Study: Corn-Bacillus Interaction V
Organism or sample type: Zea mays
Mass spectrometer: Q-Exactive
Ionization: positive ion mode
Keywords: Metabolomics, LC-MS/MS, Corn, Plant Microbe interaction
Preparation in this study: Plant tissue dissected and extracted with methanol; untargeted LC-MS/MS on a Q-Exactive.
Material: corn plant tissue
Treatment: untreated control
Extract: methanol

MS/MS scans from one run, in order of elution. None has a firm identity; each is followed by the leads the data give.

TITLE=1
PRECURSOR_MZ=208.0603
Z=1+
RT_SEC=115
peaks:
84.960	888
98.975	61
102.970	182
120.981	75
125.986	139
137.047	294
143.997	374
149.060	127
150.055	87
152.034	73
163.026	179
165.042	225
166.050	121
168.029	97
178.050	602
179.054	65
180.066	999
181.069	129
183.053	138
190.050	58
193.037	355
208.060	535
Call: Reads as calcium adduct ion (CaC4H14N3O4+).

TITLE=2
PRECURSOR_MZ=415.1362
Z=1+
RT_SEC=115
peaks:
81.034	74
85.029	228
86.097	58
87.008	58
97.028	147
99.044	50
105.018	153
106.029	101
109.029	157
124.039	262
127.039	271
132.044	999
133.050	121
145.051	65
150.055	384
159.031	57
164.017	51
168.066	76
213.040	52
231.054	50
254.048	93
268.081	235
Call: Best ion formula, uncertain: C17H23N2O10+. This ion alone may not settle the call.
Peak formulas, by exact mass: 81.034: C5H5O+; 85.029: C4H5O2+; 86.097: C5H12N+; 87.008: C3H3O3+; 97.028: C5H5O2+; 99.044: C5H7O2+; 105.018: C3H5O4+; 106.029: C6H4NO+; 109.029: C6H5O2+; 124.039: C6H6NO2+; 127.039: C6H7O3+; 132.044: C8H6NO+; 150.055: C8H8NO2+; 168.066: C8H10NO3+; 213.040: C9H9O6+; 268.081: C12H14NO6+

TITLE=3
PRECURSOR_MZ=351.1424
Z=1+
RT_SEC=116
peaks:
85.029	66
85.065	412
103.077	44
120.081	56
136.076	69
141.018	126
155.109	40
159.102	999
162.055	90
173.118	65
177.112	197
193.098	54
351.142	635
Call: Best ion formula, uncertain: C16H24NaO7+.
Peak formulas, by exact mass: 85.029: C4H5O2+; 85.065: C5H9O+; 141.018: C6H5O4+; 159.102: C8H15O3+; 173.118: C9H17O3+; 177.112: C8H17O4+; 351.142: C16H24NaO7+ (precursor)

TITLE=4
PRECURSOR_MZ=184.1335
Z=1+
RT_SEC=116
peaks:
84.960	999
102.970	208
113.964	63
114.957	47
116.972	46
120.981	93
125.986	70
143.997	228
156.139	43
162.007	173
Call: The ion is C10H18NO2+. This ion alone may not settle the call. Much of the strong signal is not assigned to this ion.

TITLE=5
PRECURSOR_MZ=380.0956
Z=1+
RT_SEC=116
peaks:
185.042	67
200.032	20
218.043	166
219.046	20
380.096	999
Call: [M+Na]+ of C15H19NO9; probably HMBOA + O-Hex, COc1ccc2c(c1)OC(OC1OC(CO)C(O)C(O)C1O)C(=O)N2 or a near isomer.
Chance of each structure for C15H19NO9 [M+Na]+: HMBOA + O-Hex, COc1ccc2c(c1)OC(OC1OC(CO)C(O)C(O)C1O)C(=O)N2: 0.70; cyclo-dopa 5-O-glucoside, O=C(O)C1Cc2cc(OC3OC(CO)C(O)C(O)C3O)c(O)cc2N1: 0.08; O=C1Nc2ccc(CO)cc2OC1OC1OC(CO)C(O)C(O)C1O: 0.03; none of these: 0.19
Peak formulas, by exact mass: 185.042: C6H10NaO5+; 200.032: C9H7NNaO3+; 218.043: C9H9NNaO4+; 380.096: C15H19NNaO9+ (precursor)

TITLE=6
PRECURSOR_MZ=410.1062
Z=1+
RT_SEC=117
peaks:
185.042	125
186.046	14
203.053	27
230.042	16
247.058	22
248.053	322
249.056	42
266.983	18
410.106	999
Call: [M+Na]+ of C16H21NO10; a weak lead is COc1ccc2c(c1OC)OC(OC1OC(CO)C(O)C(O)C1O)C(=O)N2 or something close to it.
Chance of each structure for C16H21NO10 [M+Na]+: COc1ccc2c(c1OC)OC(OC1OC(CO)C(O)C(O)C1O)C(=O)N2: 0.42; CON1C(=O)C(OC2OC(CO)C(O)C(O)C2O)Oc2cc(CO)ccc21: 0.03; none of these: 0.55
Peak formulas, by exact mass: 185.042: C6H10NaO5+; 203.053: C6H12NaO6+; 230.042: C10H9NNaO4+; 247.058: C11H12NaO5+; 248.053: C10H11NNaO5+; 410.106: C16H21NNaO10+ (precursor)

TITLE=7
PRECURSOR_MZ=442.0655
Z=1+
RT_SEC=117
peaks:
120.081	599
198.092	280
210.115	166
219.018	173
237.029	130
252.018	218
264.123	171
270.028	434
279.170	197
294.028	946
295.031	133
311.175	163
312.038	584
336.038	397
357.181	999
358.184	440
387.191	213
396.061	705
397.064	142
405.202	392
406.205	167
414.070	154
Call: Losses from the precursor: CO to 414.070, CH2O2 to 396.061. Low-mass fragments fit 120.081 C8H10N+. Possible markers: 120.081 (phenylalanine immonium). Formula: undetermined. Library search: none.

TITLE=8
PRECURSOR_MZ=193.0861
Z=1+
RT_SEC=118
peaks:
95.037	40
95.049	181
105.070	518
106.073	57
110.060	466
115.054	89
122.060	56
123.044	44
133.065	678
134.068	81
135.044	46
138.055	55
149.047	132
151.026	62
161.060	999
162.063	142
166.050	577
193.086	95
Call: The ion is C11H13O3+. A better scan would help confirm this.
Peak formulas, by exact mass: 95.049: C6H7O+ loss of C5H6O2; 105.070: C8H9+ loss of C3H4O3; 115.054: C9H7+ loss of C2H6O3; 123.044: C7H7O2+ loss of C4H6O; 133.065: C9H9O+ loss of C2H4O2; 135.044: C8H7O2+ loss of C3H6O; 161.060: C10H9O2+ loss of CH4O; 193.086: C11H13O3+ (precursor)

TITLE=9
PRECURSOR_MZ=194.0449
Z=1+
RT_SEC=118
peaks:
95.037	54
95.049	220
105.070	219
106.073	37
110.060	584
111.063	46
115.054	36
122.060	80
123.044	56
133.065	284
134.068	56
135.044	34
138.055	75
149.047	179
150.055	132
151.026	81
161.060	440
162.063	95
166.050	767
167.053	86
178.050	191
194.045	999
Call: The ion is C9H8NO4+.
Chance of each structure: DIMBOA, COc1ccc2c(c1)OC(O)C(=O)N2O as [M+H-H2O]+: 0.30; COc1ccc2c(c1)N(O)C(=O)C2=O as [M+H]+: 0.05; none of these: 0.65
Peak formulas, by exact mass: 95.049: C6H7O+ loss of C3HNO3; 110.060: C6H8NO+ loss of C3O3; 122.060: C7H8NO+ loss of C2O3; 123.044: C7H7O2+ loss of C2HNO2; 135.044: C8H7O2+ loss of CHNO2; 138.055: C7H8NO2+ loss of C2O2; 149.047: C8H7NO2+•; 150.055: C8H8NO2+ loss of CO2; 151.026: C7H5NO3+•; 166.050: C8H8NO3+ loss of CO; 194.045: C9H8NO4+ (precursor)

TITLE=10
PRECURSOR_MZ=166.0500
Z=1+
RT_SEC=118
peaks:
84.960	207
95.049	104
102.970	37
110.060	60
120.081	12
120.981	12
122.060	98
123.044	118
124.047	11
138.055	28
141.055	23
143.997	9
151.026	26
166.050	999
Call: The ion is C8H8NO3+. Class: Benzoxazoles. May be an in-source fragment.
Peak formulas, by exact mass: 95.049: C6H7O+ loss of C2HNO2; 110.060: C6H8NO+ loss of C2O2; 122.060: C7H8NO+ loss of CO2; 123.044: C7H7O2+ loss of HNCO; 138.055: C7H8NO2+ loss of CO; 151.026: C7H5NO3+•; 166.050: C8H8NO3+ (precursor)

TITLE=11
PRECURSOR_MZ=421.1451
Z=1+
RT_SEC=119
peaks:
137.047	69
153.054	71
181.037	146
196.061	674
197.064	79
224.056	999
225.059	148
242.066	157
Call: [M+NH4]+ of C16H21NO11; probably COc1ccc2c(c1OC)OC(OC1OC(CO)C(O)C(O)C1O)C(=O)N2O or a near isomer. Class: Organooxygen compounds.
Chance of each structure for C16H21NO11 [M+NH4]+: COc1ccc2c(c1OC)OC(OC1OC(CO)C(O)C(O)C1O)C(=O)N2O: 0.72; none of these: 0.28
Peak formulas, by exact mass: 153.054: C8H9O3+; 181.037: C8H7NO4+•; 196.061: C9H10NO4+; 224.056: C10H10NO5+; 242.066: C10H12NO6+

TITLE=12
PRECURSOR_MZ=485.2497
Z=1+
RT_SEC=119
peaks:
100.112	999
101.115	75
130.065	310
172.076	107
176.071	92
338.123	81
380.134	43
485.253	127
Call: Low-mass fragments fit 130.065 C9H8N+, 100.112 C6H14N+. Possible markers: 130.065 (indole methylene). Candidate ion formulas, none certain: C23H37N2O9+, score 0.24. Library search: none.

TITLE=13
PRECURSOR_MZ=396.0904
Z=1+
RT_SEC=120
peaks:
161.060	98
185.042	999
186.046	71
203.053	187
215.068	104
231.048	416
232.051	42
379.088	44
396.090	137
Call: [M+Na]+ of C15H19NO10; probably DIMBOA + O-Hex, COc1ccc2c(c1)OC(OC1OC(CO)C(O)C(O)C1O)C(=O)N2O or a near isomer.
Chance of each structure for C15H19NO10 [M+Na]+: DIMBOA + O-Hex, COc1ccc2c(c1)OC(OC1OC(CO)C(O)C(O)C1O)C(=O)N2O: 0.84; none of these: 0.16
Peak formulas, by exact mass: 161.060: C10H9O2+; 185.042: C6H10NaO5+; 203.053: C6H12NaO6+; 215.068: C11H12NaO3+; 231.048: C7H12NaO7+; 396.090: C15H19NNaO10+ (precursor)

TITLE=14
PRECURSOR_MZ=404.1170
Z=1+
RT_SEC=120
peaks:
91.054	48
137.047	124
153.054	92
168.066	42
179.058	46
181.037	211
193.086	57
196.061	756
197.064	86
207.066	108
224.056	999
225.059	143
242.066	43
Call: [M+H]+ of C16H21NO11; a weak lead is COc1ccc2c(c1OC)OC(OC1OC(CO)C(O)C(O)C1O)C(=O)N2O or something close to it. Class: Organooxygen compounds.
Chance of each structure for C16H21NO11 [M+H]+: COc1ccc2c(c1OC)OC(OC1OC(CO)C(O)C(O)C1O)C(=O)N2O: 0.58; COc1cc2c(cc1OC)N(O)C(=O)C(OC1OC(CO)C(O)C(O)C1O)O2 (in silico): 0.03; none of these: 0.39
Peak formulas, by exact mass: 91.054: C7H7+; 137.047: C7H7NO2+•; 153.054: C8H9O3+; 168.066: C8H10NO3+; 181.037: C8H7NO4+•; 193.086: C11H13O3+; 196.061: C9H10NO4+; 207.066: C11H11O4+; 224.056: C10H10NO5+; 242.066: C10H12NO6+

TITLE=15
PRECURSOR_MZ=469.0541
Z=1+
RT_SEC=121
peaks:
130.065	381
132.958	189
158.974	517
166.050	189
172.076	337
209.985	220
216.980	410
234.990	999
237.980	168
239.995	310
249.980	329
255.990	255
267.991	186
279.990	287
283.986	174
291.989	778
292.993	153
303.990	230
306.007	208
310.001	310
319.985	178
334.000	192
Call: Likely metal adduct ion.

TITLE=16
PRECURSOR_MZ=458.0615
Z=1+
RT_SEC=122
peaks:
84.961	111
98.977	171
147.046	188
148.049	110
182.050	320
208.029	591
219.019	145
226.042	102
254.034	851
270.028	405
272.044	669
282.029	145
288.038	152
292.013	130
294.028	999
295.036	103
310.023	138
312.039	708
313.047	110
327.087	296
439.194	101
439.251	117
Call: Losses from the precursor: C6H8O6 to 282.029. Formula: undetermined. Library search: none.

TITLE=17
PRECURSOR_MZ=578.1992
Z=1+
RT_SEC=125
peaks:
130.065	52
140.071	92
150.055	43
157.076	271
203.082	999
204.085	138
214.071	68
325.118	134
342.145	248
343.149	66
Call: Low-mass fragments fit 157.076 C10H9N2+, 130.065 C9H8N+. Formula: undetermined. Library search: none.

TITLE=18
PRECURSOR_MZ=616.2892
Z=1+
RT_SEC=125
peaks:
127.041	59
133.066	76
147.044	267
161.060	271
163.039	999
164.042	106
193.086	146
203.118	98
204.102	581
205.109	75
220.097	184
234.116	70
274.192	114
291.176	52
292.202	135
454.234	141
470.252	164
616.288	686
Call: C31H42N3O10+; most likely C31H41N3O10 as [M+H]+. No structure assigned.
Peak formulas, by exact mass: 147.044: C9H7O2+; 161.060: C10H9O2+; 163.039: C9H7O3+; 193.086: C11H13O3+; 203.118: C12H15N2O+; 204.102: C12H14NO2+; 220.097: C12H14NO3+; 274.192: C16H24N3O+; 291.176: C21H23O+; 292.202: C16H26N3O2+; 454.234: C25H32N3O5+; 616.288: C31H42N3O10+ (precursor)

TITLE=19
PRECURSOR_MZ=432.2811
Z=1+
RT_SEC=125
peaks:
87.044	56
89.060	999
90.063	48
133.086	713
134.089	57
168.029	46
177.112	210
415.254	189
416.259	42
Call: [M+NH4]+ of C18H38O10, probably Nonaethylene glycol, OCCOCCOCCOCCOCCOCCOCCOCCOCCO. Class: Organooxygen compounds.
Chance of each structure for C18H38O10 [M+NH4]+: Nonaethylene glycol, OCCOCCOCCOCCOCCOCCOCCOCCOCCO: 0.87; none of these: 0.13
Peak formulas, by exact mass: 87.044: C4H7O2+; 89.060: C4H9O2+; 133.086: C6H13O3+; 168.029: C7H6NO4+; 177.112: C8H17O4+; 415.254: C18H39O10+ loss of NH3

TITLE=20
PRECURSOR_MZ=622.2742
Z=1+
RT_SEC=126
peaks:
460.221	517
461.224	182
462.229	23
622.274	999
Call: C31H41N3NaO9+; most likely C31H41N3O9 as [M+Na]+. No structure assigned.
Chance of each structure for C31H41N3O9 [M+Na]+: O=C1CC(c2ccc(OC3OC(CO)C(O)C(O)C3O)cc2)NCCCCN(C(=O)C=Cc2ccc(O)cc2)CCCN1 (in silico): 0.09; NCCCNCCCC(C(=O)C=Cc1ccc(O)cc1)N(C(=O)C=Cc1ccc(O)cc1)C1OC(CO)C(O)C(O)C1O: 0.09; O=C(C=Cc1ccc(O)cc1)NCCCCNCCCNC(=O)C=Cc1ccc(OC2OC(CO)C(O)C(O)C2O)cc1 (in silico): 0.03; O=C(C=Cc1ccc(OC2OC(CO)C(O)C(O)C2O)cc1)NCCCCNCCCNC(=O)C=Cc1ccc(O)cc1 (in silico): 0.03; none of these: 0.76
Peak formulas, by exact mass: 460.221: C25H31N3NaO4+; 622.274: C31H41N3NaO9+ (precursor)

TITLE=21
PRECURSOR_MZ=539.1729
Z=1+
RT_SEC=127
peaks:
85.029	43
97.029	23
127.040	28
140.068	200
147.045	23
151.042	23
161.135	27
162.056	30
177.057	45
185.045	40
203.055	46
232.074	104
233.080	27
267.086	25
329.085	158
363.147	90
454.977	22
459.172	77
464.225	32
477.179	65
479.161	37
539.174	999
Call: The ion is C23H32NaO13+. This ion alone may not settle the call.

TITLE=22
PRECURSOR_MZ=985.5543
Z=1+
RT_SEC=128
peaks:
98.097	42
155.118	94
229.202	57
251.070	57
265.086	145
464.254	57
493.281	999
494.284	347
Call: Best ion formula, uncertain: C56H73N8O8+.
Peak formulas, by exact mass: 98.097: C6H12N+; 155.118: C8H15N2O+; 229.202: C11H25N4O+; 251.070: C16H11O3+
